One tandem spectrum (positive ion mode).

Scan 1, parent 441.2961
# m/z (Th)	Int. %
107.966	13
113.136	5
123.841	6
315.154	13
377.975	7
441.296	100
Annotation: Ion formula probably C26H42NaO4+. RT = 168 s

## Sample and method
Organism or sample type: Homo sapiens
Instrument: Orbitrap Fusion Lumos
Sample: material: plasma (NIST RM 8231 suite); method: C18 HSS T3, positive mode; extract: cold ethanol protein precipitation; group: suite 1 material A
Study: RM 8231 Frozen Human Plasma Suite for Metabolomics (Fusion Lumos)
